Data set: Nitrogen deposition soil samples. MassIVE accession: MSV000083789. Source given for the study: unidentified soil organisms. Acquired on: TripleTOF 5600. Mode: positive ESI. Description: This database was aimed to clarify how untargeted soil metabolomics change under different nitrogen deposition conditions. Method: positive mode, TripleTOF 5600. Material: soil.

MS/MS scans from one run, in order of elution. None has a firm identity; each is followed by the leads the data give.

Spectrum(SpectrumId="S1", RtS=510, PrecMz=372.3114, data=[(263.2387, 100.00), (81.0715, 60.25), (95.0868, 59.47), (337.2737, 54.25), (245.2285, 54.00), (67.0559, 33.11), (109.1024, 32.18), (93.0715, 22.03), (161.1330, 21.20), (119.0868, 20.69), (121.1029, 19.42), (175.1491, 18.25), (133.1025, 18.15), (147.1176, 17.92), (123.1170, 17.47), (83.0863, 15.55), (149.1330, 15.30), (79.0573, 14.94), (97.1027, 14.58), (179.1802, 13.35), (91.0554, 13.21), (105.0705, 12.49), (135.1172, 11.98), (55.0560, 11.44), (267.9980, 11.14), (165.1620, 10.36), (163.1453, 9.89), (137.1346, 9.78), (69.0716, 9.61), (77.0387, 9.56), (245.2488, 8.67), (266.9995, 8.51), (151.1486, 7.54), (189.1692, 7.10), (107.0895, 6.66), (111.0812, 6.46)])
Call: A weak lead: MG 18:2, C21H38O4, [M+NH4]+. Confidence 0.51.
Peaks:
- 337.2737 C21H37O3+
- 263.2387 C18H31O+
- 245.2488 C15H33O2+
- 245.2285 C18H29+
- 179.1802 C13H23+
- 175.1491 C13H19+
- 161.1330 C12H17+
- 151.1486 C11H19+
- 149.1330 C11H17+
- 147.1176 C11H15+
- 135.1172 C10H15+
- 133.1025 C10H13+
- 123.1170 C9H15+
- 121.1029 C9H13+
- 119.0868 C9H11+
- 111.0812 C7H11O+
- 109.1024 C8H13+
- 105.0705 C8H9+
- 97.1027 C7H13+
- 95.0868 C7H11+
- 93.0715 C7H9+
- 91.0554 C7H7+
- 83.0863 C6H11+
- 81.0715 C6H9+
- 77.0387 C6H5+
- 67.0559 C5H7+

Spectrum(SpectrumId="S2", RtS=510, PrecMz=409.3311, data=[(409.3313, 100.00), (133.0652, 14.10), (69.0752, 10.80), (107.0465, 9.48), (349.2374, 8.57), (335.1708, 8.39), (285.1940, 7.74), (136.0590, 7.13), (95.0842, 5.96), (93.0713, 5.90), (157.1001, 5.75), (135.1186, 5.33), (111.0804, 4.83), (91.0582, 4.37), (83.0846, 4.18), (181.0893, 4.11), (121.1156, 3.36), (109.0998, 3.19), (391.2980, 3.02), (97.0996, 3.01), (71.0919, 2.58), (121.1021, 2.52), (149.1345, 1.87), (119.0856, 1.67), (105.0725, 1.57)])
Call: Small ions: 135.1186 C10H15+, 121.1021 C9H13+, 93.0713 C7H9+, 83.0846 C6H11+.

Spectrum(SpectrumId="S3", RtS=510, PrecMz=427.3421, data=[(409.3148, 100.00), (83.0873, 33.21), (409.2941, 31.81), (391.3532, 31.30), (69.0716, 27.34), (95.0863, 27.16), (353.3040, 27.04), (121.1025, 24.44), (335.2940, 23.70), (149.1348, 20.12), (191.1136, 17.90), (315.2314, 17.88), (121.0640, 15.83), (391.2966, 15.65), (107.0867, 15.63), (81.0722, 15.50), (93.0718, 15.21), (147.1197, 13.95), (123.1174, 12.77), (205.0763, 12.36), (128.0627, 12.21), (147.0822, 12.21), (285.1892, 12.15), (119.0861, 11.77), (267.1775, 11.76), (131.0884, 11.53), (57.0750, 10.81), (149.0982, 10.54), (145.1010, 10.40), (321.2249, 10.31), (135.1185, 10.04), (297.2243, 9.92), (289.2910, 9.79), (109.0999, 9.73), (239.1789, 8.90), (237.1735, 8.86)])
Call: Small ions: 135.1185 C10H15+, 123.1174 C9H15+, 121.1025 C9H13+, 119.0861 C9H11+, 107.0867 C8H11+, 95.0863 C7H11+, 69.0716 C5H9+.

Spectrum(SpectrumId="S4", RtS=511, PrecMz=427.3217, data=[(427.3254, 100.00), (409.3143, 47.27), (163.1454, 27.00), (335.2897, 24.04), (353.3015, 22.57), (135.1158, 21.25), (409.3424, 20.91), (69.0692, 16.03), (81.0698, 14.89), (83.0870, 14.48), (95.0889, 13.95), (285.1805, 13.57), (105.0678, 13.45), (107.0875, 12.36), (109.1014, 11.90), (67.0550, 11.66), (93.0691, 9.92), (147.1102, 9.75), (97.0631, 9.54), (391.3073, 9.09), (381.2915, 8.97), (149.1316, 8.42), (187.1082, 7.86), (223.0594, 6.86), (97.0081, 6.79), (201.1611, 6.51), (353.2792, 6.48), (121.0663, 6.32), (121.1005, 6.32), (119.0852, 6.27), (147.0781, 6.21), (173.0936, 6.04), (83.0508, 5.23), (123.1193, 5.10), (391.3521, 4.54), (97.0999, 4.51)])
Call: Best ion formula, uncertain: C28H43O3+. A better scan would help confirm this.

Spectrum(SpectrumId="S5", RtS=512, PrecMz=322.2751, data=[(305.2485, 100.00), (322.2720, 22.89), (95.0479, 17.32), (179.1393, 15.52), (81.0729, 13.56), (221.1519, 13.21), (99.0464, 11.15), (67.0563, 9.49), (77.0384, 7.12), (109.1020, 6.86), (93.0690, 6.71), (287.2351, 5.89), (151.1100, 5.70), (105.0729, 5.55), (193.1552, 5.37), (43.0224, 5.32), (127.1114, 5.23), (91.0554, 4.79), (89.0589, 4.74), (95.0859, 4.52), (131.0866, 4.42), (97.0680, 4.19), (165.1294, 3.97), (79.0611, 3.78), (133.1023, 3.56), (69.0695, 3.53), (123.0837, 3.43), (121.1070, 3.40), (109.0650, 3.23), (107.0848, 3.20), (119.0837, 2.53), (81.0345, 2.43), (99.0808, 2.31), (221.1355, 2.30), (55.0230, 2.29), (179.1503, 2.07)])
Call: Ion formula C20H36NO2+; adduct and structure open. A better scan would help confirm this. Confidence 0.98.
Peaks:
- 322.2720 precursor
- 305.2485 C20H33O2+
- 287.2351 C20H31O+
- 221.1519 C14H21O2+
- 131.0866 C10H11+
- 127.1114 C8H15O+
- 109.1020 C8H13+
- 95.0859 C7H11+
- 95.0479 C6H7O+
- 93.0690 C7H9+
- 91.0554 C7H7+
- 77.0384 C6H5+

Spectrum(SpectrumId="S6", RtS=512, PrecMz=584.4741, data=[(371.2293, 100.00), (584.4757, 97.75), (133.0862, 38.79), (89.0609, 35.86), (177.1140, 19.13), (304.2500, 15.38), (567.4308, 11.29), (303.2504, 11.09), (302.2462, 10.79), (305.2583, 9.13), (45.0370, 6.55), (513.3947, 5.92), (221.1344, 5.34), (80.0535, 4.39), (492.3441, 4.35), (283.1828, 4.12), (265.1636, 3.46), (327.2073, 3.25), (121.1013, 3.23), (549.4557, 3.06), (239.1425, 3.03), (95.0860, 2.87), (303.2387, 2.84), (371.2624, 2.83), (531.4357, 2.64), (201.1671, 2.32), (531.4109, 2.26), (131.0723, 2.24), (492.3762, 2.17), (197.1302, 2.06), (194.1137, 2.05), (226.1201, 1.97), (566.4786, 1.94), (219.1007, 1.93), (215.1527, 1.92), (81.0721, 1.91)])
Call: [M+NH4]+ of C30H62O9; a weak lead is CCCCCCCCCCCCCCOCCOCCOCCOCCOCCOCCOCCOCCO or something close to it. Confidence 0.51.
Peaks:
- 584.4757 precursor
- 371.2293 C16H35O9+
- 304.2500 C16H34NO4+
- 221.1344 C17H17+
- 177.1140 C8H17O4+
- 133.0862 C6H13O3+
- 89.0609 C4H9O2+
Possible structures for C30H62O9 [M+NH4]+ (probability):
- 0.35 CCCCCCCCCCCCCCOCCOCCOCCOCCOCCOCCOCCOCCO
- 0.05 CCCCCCCCCCCCC(C)OCCOCCOCCOCCOCCOCCOCCOCCO (in silico)
- 0.60 not listed

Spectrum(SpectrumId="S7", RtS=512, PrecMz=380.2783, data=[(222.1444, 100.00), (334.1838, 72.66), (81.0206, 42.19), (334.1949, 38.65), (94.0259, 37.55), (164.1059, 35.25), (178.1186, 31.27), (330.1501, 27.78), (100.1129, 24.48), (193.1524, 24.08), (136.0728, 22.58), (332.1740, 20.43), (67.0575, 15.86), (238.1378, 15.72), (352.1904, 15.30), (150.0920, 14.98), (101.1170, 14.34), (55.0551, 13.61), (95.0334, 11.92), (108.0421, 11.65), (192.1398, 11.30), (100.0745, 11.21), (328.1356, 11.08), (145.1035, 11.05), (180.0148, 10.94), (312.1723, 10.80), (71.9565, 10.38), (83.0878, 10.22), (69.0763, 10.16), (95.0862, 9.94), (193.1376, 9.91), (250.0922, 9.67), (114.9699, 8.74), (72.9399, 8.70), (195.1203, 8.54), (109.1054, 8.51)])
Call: Small ions: 100.1129 C6H14N+, 95.0862 C7H11+, 55.0551 C4H7+.

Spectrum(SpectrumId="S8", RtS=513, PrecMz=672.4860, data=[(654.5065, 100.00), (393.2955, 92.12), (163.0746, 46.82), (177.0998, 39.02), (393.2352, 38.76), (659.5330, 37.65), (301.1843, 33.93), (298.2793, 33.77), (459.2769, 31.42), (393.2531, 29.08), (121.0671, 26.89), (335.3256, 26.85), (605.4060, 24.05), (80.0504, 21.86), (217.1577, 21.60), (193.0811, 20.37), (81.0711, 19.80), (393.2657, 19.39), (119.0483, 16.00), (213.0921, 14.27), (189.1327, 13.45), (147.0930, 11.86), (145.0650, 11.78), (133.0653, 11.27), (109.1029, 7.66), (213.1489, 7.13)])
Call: Small ions: 109.1029 C8H13+, 81.0711 C6H9+, 80.0504 C5H6N+.

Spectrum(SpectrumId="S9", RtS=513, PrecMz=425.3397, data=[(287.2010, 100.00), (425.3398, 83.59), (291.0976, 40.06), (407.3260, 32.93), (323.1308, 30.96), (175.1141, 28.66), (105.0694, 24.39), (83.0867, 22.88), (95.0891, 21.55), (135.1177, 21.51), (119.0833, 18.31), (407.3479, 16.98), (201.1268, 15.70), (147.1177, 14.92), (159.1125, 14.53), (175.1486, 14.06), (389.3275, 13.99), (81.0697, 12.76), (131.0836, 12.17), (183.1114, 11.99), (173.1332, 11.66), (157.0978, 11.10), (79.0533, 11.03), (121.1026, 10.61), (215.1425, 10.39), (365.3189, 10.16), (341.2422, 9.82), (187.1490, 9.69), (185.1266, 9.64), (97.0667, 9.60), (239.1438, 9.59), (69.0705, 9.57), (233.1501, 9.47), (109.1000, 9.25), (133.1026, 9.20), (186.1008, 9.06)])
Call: Best ion formula, uncertain: C29H45O2+. A better scan would help confirm this. Confidence 0.82.
Peaks:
- 425.3398 precursor
- 365.3189 C27H41+
- 287.2010 C19H27O2+
- 239.1438 C17H19O+
- 215.1425 C15H19O+
- 201.1268 C14H17O+
- 187.1490 C14H19+
- 175.1486 C13H19+
- 173.1332 C13H17+
- 147.1177 C11H15+
- 135.1177 C10H15+
- 133.1026 C10H13+
- 121.1026 C9H13+
- 109.1000 C8H13+
- 105.0694 C8H9+
- 83.0867 C6H11+
- 81.0697 C6H9+
- 79.0533 C6H7+
- 69.0705 C5H9+

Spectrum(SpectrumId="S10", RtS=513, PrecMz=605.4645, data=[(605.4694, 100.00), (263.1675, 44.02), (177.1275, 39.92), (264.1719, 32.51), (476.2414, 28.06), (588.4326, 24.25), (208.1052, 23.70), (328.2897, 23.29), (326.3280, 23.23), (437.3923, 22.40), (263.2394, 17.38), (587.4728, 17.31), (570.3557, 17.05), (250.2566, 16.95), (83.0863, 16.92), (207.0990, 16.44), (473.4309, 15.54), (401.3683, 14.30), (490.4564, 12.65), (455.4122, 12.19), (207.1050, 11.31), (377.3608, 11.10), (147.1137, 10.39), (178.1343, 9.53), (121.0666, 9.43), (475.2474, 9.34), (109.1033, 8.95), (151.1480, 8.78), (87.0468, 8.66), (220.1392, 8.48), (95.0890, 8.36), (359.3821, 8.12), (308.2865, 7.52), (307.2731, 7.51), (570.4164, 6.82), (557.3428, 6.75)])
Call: Small ions: 83.0863 C6H11+.

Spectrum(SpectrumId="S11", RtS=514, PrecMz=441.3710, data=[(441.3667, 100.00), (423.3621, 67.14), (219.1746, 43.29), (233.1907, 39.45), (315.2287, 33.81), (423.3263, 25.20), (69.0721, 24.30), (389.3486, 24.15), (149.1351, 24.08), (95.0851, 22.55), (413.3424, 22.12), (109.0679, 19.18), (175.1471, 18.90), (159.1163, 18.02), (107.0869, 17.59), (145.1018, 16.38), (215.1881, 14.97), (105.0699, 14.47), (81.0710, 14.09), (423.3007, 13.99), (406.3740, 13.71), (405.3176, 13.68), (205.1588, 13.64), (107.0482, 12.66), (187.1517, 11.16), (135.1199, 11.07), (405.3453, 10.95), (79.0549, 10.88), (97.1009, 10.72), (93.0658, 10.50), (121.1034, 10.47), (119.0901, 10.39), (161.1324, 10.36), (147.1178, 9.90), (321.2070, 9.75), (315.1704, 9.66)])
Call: Losses from the precursor: H2O to 423.3621, C2H4 to 413.3424. Ranked ion formulas (unconfirmed): C30H49O2+, score 0.70; C25H49N2O4+, score 0.21. Under C30H49O2+: fragments: 423.3621 C30H47O+, 413.3424 C28H45O2+, 233.1907 C16H25O+, 219.1746 C15H23O+, 205.1588 C14H21O+, 175.1471 C13H19+, 161.1324 C12H17+, 159.1163 C12H15+, 147.1178 C11H15+, 145.1018 C11H13+, 107.0869 C8H11+, 107.0482 C7H7O+, 105.0699 C8H9+, 97.1009 C7H13+, 95.0851 C7H11+, 81.0710 C6H9+, 79.0549 C6H7+.

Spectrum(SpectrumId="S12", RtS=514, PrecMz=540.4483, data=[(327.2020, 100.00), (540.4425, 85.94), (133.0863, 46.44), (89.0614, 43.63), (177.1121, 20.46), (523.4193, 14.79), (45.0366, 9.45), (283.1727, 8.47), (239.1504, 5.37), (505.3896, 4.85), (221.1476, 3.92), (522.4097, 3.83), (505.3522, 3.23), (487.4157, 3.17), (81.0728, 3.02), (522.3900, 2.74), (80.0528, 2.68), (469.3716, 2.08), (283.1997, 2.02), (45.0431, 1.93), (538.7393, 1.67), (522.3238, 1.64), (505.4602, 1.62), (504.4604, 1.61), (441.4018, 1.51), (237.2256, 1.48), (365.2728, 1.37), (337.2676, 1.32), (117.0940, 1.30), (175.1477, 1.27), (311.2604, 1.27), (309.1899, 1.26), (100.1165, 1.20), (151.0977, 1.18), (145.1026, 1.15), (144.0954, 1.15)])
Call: C28H62NO8+; most likely C28H58O8 as [M+NH4]+. No structure assigned. Confidence 0.84.
Peaks:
- 540.4425 precursor
- 523.4193 C28H59O8+
- 327.2020 C14H31O8+
- 239.1504 C10H23O6+
Possible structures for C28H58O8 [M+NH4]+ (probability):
- 0.26 CCCCCCCCCCCCCCOCCOCCOCCOCCOCCOCCOCCO
- 0.06 CCCCCCCCCCCCC(C)OCCOCCOCCOCCOCCOCCOCCO (in silico)
- 0.68 not listed

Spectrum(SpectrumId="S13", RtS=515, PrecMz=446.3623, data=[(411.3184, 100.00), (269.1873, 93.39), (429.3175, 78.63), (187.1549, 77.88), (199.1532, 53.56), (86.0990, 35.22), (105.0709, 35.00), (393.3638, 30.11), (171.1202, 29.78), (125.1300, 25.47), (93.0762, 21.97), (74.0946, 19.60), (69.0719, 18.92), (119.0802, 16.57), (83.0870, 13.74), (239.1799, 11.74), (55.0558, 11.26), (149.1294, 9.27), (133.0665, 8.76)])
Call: Best ion formula, uncertain: C28H48NO3+. This ion alone may not settle the call.

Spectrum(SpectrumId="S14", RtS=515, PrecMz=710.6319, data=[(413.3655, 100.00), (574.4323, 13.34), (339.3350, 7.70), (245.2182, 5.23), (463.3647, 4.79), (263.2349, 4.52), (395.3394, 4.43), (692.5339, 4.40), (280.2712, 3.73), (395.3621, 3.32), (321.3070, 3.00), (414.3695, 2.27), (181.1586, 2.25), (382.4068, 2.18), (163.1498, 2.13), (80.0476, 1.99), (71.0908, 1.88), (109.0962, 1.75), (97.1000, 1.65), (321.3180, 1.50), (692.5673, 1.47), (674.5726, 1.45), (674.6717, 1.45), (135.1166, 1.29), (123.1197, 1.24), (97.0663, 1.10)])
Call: Best ion formula, uncertain: C43H84NO6+.
Peaks:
- 413.3655 C25H49O4+
- 263.2349 C18H31O+

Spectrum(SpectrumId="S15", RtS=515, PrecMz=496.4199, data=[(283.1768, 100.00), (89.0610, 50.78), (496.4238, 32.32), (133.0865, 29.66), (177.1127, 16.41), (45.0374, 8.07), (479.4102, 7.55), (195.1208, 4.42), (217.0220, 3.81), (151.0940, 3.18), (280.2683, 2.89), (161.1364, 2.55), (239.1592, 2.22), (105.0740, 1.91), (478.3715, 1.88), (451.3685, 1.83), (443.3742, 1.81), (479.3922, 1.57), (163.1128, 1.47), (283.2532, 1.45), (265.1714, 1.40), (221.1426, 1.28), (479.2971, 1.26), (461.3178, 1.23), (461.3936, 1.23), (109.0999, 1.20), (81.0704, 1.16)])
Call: C26H58NO7+; most likely C26H54O7 as [M+NH4]+. No structure assigned. Confidence 0.89.
Peaks:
- 496.4238 precursor
- 283.1768 C12H27O7+
Possible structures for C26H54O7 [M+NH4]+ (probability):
- 0.30 3,6,9,12,15,18-Hexaoxadotriacontan-1-ol, CCCCCCCCCCCCCCOCCOCCOCCOCCOCCOCCO
- 0.07 CCCCCCCCCCCCC(C)OCCOCCOCCOCCOCCOCCO (in silico)
- 0.63 not listed
